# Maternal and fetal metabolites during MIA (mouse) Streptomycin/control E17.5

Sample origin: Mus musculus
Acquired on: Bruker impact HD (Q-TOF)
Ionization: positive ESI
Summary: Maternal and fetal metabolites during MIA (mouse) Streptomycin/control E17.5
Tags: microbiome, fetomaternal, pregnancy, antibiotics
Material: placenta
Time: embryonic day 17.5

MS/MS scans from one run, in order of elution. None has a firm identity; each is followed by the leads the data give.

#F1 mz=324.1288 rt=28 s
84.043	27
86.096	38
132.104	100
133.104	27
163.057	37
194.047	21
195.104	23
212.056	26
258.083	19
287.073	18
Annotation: Fragments with one fitting formula: 132.104 C6H14NO2+. Formula: undetermined. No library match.

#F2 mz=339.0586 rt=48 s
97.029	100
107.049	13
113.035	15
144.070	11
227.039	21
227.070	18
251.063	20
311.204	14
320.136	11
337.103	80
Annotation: Fragments with one fitting formula: 113.035 C4H5N2O2+. Formula: undetermined. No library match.

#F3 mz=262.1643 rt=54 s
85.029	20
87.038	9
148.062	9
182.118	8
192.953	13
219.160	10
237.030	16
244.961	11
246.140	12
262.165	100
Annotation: Best ion formula, uncertain: C12H24NO5+. This spectrum alone may not be enough to confirm it.

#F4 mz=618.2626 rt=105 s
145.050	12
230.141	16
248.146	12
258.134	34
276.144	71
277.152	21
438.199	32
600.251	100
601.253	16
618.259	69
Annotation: C24H44NO17+; most likely C24H43NO17 as [M+H]+. No structure assigned.
Peaks:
  145.050: C6H9O4+
  230.141: C11H20NO4+
  248.146: C18H18N+
  258.134: C12H20NO5+
  276.144: C12H22NO6+
  438.199: C18H32NO11+
  600.251: C24H42NO16+ (loss of H2O)
  618.259: C24H44NO17+ precursor

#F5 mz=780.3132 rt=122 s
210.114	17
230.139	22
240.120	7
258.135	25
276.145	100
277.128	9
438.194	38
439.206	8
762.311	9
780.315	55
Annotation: C30H54NO22+; most likely C30H53NO22 as [M+H]+. No structure assigned. Class: Organooxygen compounds.
Peaks:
  210.114: C11H16NO3+
  230.139: C11H20NO4+
  258.135: C12H20NO5+
  276.145: C12H22NO6+
  277.128: C12H21O7+
  762.311: C30H52NO21+ (loss of H2O)
  780.315: C30H54NO22+ precursor

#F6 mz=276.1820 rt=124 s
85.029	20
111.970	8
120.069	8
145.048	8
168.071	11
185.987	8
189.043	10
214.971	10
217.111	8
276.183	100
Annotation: Precursor loses C3H9N to 217.111. Fragments with one fitting formula: 85.029 C4H5O2+. Formula: undetermined. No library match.

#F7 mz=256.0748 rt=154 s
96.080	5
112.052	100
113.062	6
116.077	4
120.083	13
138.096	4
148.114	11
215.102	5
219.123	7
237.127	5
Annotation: Fragments with one fitting formula: 148.114 C10H14N+, 120.083 C8H10N+. Tentative formulas, best first: C11H15NO4P+ 0.17. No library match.

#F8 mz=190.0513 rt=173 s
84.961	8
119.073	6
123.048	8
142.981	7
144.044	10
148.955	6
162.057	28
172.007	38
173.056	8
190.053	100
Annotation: Best ion formula, uncertain: C10H8NO3+. A better scan would help confirm this.
